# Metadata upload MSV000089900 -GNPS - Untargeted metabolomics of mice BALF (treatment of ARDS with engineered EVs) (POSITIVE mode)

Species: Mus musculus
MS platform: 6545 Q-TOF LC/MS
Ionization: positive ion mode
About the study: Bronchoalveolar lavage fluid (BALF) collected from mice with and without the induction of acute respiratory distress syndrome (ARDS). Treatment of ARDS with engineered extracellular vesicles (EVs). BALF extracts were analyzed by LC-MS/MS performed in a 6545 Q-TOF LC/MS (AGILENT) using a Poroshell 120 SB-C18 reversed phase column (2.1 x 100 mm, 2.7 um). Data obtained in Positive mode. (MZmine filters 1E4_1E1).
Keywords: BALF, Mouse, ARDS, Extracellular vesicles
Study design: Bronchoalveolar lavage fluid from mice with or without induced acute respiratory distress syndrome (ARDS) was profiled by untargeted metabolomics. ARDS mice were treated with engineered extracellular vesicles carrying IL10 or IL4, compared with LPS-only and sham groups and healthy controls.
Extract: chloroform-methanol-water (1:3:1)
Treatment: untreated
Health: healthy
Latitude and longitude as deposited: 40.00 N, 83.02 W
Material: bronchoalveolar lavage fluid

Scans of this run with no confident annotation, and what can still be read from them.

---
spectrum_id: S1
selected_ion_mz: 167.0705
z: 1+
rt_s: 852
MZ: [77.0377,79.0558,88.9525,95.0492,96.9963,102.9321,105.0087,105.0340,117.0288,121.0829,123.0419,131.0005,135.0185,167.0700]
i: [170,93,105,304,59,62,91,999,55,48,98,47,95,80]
Best ion formula, uncertain: C9H11O3+. A better scan would help confirm this. (p = 0.83).
Ranked candidates for C9H10O3 [M+H]+: 3,5-Dimethoxybenzaldehyde, COc1cc(C=O)cc(OC)c1 7% | 2-Hydroxyethyl benzoate, O=C(OCCO)c1ccccc1 3% | none of these 90%
Fragment ions: 167.0700 C9H11O3+ (precursor) | 105.0340 C7H5O+ loss of C2H6O2 | 95.0492 C6H7O+ loss of C3H4O2

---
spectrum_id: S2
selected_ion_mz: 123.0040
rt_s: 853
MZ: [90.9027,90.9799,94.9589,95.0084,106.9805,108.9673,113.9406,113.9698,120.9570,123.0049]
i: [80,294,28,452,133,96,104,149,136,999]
Likely inorganic or metal-containing ion. A better scan would help confirm this. (p = 0.76)

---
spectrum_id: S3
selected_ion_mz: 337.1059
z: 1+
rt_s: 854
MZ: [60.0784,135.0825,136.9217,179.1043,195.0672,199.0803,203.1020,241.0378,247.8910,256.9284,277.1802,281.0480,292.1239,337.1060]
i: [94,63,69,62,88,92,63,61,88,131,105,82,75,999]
Best ion formula, uncertain: C18H18NaO5+. This ion alone may not settle the call.

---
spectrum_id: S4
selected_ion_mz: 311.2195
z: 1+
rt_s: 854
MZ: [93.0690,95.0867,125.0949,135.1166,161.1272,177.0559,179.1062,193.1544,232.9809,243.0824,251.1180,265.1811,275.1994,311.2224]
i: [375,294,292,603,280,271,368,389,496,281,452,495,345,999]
Mass differences fit 2 H2O to 275.1994. No formula scored well. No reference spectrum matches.

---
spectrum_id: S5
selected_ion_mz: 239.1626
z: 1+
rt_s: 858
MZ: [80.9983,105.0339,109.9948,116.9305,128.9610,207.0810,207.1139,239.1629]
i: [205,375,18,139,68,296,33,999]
Best ion formula, uncertain: C12H24NaO3+. This ion alone may not settle the call.

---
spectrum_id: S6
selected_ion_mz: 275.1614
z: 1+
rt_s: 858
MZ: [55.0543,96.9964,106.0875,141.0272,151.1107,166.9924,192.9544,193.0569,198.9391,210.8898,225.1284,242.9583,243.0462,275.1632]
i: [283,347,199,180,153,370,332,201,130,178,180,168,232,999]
No formula scored well. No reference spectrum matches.

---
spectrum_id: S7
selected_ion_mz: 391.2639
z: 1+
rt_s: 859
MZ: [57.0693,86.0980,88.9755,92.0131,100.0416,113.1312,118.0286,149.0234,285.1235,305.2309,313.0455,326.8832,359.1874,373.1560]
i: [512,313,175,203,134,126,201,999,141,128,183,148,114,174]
No formula scored well. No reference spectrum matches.

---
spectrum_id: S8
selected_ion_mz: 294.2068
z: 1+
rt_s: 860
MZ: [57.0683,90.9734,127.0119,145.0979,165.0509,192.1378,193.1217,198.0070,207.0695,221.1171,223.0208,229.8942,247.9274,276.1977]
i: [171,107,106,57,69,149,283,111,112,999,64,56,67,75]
Tentative formulas, best first: C17H28NO3+, score 0.79. If C17H28NO3+: peaks explained: 276.1977 C17H26NO2+, 221.1171 C13H17O3+, 193.1217 C12H17O2+, 192.1378 C12H18NO+. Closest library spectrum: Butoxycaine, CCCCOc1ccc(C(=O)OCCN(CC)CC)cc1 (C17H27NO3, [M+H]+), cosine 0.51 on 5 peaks; too weak to name it.

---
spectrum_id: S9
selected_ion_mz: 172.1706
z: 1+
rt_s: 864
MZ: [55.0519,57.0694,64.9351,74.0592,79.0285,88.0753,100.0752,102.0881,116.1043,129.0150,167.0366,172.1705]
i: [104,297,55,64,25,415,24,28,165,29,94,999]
C10H22NO+; most likely C10H21NO as [M+H]+. No structure assigned. A better scan would help confirm this. (p = 0.92).
Ranked candidates for C10H21NO [M+H]+: Decanamide, CCCCCCCCCC(N)=O 30% | none of these 70%
Fragment ions: 172.1705 C10H22NO+ (precursor) | 100.0752 C5H10NO+ loss of C5H12 | 88.0753 C4H10NO+ loss of C6H12 | 74.0592 C3H8NO+ loss of C7H14 | 57.0694 C4H9+ loss of C6H13NO

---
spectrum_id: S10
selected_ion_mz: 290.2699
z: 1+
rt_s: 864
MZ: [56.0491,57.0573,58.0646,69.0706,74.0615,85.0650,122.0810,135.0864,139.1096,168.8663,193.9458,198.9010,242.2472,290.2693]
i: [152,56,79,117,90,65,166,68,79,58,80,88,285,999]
Best ion formula, uncertain: C16H36NO3+. (p = 0.80).
Ranked candidates for C16H32O3 [M+NH4]+: 16-hydroxypalmitic acid, O=C(O)CCCCCCCCCCCCCCCO 26% | hydroxyhexadecanoate, CCCCCCCCCCCCCCC(O)C(=O)O 6% | none of these 68%
Fragment ions: 290.2693 C16H36NO3+ (precursor) | 242.2472 C15H32NO+ loss of CH4O2 | 122.0810 C4H12NO3+ loss of C12H24 | 85.0650 C5H9O+ | 69.0706 C5H9+ | 58.0646 C3H8N+ | 56.0491 C3H6N+

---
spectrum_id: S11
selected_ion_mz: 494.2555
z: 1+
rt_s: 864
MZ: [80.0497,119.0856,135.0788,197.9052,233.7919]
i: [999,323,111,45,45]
No formula scored well. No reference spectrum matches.

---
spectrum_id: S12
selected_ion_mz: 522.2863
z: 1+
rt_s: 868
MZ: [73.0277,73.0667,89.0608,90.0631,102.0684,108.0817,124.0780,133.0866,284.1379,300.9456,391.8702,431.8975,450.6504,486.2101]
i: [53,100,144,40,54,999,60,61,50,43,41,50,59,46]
No formula scored well. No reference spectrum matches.

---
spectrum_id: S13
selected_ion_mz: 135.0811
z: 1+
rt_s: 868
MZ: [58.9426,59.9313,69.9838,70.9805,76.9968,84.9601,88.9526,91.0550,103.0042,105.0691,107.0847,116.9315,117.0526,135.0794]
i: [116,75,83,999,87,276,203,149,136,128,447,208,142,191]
Best ion formula, uncertain: C9H11O+. This spectrum alone may not be enough to confirm it. Some main peaks are unassigned, so the spectrum may be mixed.

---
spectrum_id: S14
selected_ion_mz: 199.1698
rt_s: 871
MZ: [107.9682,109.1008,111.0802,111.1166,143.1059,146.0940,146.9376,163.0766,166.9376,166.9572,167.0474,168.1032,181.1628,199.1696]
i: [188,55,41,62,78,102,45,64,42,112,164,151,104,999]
C12H23O2+; most likely C12H22O2 as [M+H]+. No structure assigned.

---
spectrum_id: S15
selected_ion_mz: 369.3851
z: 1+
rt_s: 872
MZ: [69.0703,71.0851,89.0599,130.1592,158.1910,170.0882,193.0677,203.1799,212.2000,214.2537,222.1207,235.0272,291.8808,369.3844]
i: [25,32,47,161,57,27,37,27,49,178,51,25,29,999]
Best ion formula, uncertain: C23H49N2O+. (p = 0.84).
Fragment ions: 369.3844 C23H49N2O+ (precursor) | 214.2537 C14H32N+ loss of C9H17NO | 158.1910 C10H24N+ | 130.1592 C8H20N+ | 71.0851 C5H11+ | 69.0703 C5H9+

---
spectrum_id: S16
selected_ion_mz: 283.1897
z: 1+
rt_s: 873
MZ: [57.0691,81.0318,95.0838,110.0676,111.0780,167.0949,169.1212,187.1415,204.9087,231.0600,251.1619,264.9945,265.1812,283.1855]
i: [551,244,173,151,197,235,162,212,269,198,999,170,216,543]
Mass differences fit CH4O to 251.1619. Tentative formulas, best first: C14H28NaO4+, score 0.11. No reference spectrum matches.

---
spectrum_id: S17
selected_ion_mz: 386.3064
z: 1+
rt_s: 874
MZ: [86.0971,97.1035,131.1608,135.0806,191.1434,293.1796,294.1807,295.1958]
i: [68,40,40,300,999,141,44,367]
Tentative formulas, best first: C25H40NO2+, score 0.59. Top candidate: [M+H]+ of C25H39NO2. If C25H40NO2+: main product ions: 191.1434 C13H19O+, 135.0806 C9H11O+, 86.0971 C5H12N+. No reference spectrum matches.

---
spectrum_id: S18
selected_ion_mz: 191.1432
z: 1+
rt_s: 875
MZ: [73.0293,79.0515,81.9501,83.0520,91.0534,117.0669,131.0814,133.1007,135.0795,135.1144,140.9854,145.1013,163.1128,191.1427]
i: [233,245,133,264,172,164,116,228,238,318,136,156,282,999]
Composition C13H19O+; not identified further.

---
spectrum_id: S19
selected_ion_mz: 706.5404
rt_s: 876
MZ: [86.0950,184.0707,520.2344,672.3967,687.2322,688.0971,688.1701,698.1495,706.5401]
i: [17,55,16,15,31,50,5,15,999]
Best ion formula, uncertain: C38H77NO8P+.

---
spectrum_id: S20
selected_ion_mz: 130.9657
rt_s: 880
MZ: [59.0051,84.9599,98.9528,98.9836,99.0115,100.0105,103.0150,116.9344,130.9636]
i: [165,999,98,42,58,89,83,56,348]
Likely inorganic or metal-containing ion. A better scan would help confirm this. (p = 0.73)

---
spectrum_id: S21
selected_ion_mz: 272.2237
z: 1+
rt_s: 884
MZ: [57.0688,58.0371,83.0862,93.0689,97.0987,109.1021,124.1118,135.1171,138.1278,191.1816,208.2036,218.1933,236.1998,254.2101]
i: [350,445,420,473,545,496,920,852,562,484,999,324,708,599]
Composition C15H30NO3+; not identified further. A better scan would help confirm this.

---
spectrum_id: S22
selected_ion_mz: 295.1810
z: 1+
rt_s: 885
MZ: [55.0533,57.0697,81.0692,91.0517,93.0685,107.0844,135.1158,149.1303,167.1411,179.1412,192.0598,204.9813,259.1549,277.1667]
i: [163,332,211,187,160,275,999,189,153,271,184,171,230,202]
C19H23N2O+; most likely C19H22N2O as [M+H]+. No structure assigned.

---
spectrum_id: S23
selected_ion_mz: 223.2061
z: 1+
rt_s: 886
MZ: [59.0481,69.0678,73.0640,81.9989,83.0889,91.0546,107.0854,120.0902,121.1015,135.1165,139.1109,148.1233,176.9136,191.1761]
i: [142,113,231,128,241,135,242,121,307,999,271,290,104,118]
C15H27O+; most likely C15H26O as [M+H]+. No structure assigned. (p = 0.71).
Fragment ions: 135.1165 C10H15+ loss of C5H12O | 121.1015 C9H13+ loss of C6H14O | 107.0854 C8H11+ loss of C7H16O | 91.0546 C7H7+ loss of C8H20O | 73.0640 C4H9O+ loss of C11H18

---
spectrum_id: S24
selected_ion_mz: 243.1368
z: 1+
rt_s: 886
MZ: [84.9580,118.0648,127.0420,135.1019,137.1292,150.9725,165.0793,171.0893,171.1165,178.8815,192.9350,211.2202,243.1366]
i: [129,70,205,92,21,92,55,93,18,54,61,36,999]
Composition C14H20NaO2+; not identified further. This ion alone may not settle the call.

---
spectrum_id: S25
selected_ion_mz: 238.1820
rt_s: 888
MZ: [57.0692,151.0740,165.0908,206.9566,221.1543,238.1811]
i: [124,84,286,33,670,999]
Best ion formula, uncertain: C14H24NO2+. (p = 0.90).
Fragment ions: 238.1811 C14H24NO2+ (precursor) | 221.1543 C14H21O2+ loss of NH3 | 165.0908 C10H13O2+ loss of C4H11N | 57.0692 C4H9+ loss of C10H15NO2

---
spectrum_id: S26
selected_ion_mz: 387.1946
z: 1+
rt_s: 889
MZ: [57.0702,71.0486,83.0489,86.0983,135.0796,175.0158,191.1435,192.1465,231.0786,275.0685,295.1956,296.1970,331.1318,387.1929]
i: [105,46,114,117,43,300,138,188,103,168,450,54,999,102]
Mass differences fit C4H8 to 331.1318. No formula scored well. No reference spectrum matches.

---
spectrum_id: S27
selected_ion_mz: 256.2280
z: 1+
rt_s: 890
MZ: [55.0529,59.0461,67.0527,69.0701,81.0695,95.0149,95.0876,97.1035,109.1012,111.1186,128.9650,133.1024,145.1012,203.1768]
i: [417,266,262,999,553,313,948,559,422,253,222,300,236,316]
Composition C15H30NO2+; not identified further. A better scan would help confirm this. Some main peaks are unassigned, so the spectrum may be mixed.

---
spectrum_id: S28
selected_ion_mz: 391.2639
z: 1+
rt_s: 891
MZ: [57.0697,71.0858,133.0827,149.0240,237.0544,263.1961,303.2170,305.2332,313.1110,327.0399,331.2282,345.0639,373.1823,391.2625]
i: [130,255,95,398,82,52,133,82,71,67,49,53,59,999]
No formula scored well. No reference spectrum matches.

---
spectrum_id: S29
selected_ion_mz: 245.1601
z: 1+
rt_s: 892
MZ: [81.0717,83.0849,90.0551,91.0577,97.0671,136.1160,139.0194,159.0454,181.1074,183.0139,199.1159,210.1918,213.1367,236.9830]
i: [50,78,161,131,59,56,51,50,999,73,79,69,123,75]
No formula scored well. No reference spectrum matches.
